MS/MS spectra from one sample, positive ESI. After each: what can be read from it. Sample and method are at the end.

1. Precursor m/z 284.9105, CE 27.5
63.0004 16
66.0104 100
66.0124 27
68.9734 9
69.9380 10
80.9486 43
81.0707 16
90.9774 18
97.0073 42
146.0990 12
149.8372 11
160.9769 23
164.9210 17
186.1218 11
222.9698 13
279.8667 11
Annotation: Likely inorganic or metal-containing ion. A better scan would help confirm this. The spectrum may be mixed. RT 0.7 min.

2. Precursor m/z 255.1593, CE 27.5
57.0708 11 C4H9+ (loss of C10H14O4)
69.0707 3
71.0500 4 C4H7O+ (loss of C10H16O3)
80.9486 91
81.0707 8 C6H9+ (loss of C8H14O4)
83.0864 5 C6H11+ (loss of C8H12O4)
95.0862 10 C7H11+ (loss of C7H12O4)
97.0079 5
97.0654 5 C6H9O+ (loss of C8H14O3)
98.9848 27
109.1018 13 C8H13+ (loss of C6H10O4)
121.1015 4
123.0809 4
123.1173 5 C9H15+ (loss of C5H8O4)
135.1173 6 C10H15+ (loss of C4H8O4)
137.0965 9 C9H13O+ (loss of C5H10O3)
138.9068 9
139.0758 8 C8H11O2+ (loss of C6H12O2)
149.1327 9 C11H17+ (loss of C3H6O4)
151.1121 3
151.1486 9 C11H19+ (loss of C3H4O4)
153.0915 4
159.0421 6
167.1434 5 C11H19O+ (loss of C3H4O3)
175.1484 4 C13H19+ (loss of CH4O4)
185.1544 4 C11H21O2+ (loss of C3H2O2)
191.1433 3
191.1794 3
193.1594 7 C13H21O+ (loss of CH2O3)
195.1384 100 C12H19O2+ (loss of C2H4O2)
209.1175 7 C12H17O3+ (loss of C2H6O)
213.1031 5
219.1746 4
237.1490 3
237.1852 10
255.1575 47 precursor
Annotation: Ion C14H23O4+, likely [M+H]+ of C14H22O4; structure open. A better scan would help confirm this. The spectrum may be mixed. RT 1.1 min.

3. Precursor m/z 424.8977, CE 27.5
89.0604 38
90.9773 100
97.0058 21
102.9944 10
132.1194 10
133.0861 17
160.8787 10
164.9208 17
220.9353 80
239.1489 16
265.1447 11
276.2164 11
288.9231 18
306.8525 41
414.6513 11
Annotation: Likely inorganic or metal-containing ion. The spectrum may be mixed. RT 0.7 min.

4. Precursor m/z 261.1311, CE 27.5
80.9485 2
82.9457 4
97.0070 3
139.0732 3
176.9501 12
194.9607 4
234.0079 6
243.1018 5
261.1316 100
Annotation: The ion is C10H22NaO6+. A better scan would help confirm this. The spectrum may be mixed. RT 1.0 min.

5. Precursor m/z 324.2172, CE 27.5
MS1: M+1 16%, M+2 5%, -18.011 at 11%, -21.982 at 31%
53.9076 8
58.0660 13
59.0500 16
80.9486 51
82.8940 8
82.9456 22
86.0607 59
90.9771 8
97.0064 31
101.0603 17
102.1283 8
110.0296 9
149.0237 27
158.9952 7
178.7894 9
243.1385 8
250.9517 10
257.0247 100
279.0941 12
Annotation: The ion is C18H30NO4+. A better scan would help confirm this. RT 1.0 min.

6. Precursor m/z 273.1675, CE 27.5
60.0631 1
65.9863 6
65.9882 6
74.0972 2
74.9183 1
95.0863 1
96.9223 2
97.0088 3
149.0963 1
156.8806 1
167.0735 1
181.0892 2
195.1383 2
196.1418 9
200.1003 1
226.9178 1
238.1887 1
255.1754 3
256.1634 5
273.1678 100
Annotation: The ion is C12H26NaO5+. This ion alone may not settle the call. The spectrum may be mixed. RT 1.1 min.

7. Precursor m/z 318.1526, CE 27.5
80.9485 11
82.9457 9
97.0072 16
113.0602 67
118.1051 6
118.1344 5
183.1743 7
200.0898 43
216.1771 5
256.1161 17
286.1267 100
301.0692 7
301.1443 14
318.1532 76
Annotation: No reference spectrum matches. No formula scored well. Losses from the precursor: CH4O to 286.1267. Small ions: 113.0602 C6H9O2+. The spectrum may be mixed. RT 1.0 min.

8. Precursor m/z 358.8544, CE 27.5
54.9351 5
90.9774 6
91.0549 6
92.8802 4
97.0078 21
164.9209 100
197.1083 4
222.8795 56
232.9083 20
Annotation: Likely inorganic or metal-containing ion. The spectrum may be mixed. RT 0.7 min.

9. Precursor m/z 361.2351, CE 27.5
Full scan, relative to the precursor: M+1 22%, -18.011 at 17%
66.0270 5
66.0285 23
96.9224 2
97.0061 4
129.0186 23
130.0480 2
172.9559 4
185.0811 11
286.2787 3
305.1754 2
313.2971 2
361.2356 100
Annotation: Tentative composition C20H34NaO4+. This ion alone may not settle the call. RT 1.1 min.

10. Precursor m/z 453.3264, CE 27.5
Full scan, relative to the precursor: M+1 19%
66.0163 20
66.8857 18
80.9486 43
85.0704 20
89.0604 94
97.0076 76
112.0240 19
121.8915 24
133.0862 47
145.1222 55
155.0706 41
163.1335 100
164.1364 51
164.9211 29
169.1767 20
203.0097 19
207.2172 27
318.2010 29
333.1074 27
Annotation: The ion is C22H46NO8+. The selected precursor is its M+1 isotope peak. RT 0.7 min.

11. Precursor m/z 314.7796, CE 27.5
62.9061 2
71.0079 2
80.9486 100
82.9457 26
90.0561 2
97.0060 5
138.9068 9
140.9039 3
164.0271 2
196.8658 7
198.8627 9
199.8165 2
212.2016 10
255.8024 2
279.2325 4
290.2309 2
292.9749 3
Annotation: Likely inorganic or metal-containing ion. The spectrum may be mixed. RT 1.0 min.

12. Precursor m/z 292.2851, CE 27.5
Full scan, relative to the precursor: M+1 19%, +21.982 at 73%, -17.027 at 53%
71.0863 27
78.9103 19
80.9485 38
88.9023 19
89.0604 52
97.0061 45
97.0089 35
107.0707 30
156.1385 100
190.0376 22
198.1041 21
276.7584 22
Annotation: The ion is C16H38NO3+. A better scan would help confirm this. RT 0.7 min.

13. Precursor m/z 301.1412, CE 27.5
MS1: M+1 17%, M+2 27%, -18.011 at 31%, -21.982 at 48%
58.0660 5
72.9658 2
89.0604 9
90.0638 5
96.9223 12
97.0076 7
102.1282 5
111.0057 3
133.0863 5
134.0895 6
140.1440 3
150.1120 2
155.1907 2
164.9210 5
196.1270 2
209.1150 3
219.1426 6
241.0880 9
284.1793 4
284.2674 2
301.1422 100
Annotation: The ion is C16H22NaO4+. This ion alone may not settle the call. RT 0.9 min.

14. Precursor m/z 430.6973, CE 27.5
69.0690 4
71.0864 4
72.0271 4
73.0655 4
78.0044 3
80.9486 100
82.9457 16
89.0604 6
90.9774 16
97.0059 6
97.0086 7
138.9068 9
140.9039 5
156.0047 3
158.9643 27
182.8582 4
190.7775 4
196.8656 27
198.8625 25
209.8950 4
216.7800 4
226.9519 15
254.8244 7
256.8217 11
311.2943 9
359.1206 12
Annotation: Likely inorganic or metal-containing ion. RT 1.0 min.

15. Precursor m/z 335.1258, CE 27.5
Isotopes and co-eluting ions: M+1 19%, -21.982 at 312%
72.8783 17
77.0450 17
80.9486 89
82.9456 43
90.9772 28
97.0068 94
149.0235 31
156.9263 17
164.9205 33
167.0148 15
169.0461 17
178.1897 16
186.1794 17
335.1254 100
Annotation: The ion is C19H20NaO4+. This ion alone may not settle the call. Some main peaks are unassigned, so the spectrum may be mixed. RT 0.7 min.

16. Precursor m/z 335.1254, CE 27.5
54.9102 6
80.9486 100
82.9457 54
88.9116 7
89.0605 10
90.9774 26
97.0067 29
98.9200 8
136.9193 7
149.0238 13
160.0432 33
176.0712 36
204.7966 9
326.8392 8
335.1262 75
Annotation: The ion is C19H20NaO4+. This ion alone may not settle the call. Some main peaks are unassigned, so the spectrum may be mixed. The spectrum may be mixed. RT 1.1 min.

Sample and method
Species: Homo sapiens
Acquired on: Thermo Q Exactive Orbitrap
Extract: ACN phase
Treatment: adipogenic differentiation cocktail
Material: Adipocyte spheroids
Strain: TERT-hWA
Time: day 12
Method: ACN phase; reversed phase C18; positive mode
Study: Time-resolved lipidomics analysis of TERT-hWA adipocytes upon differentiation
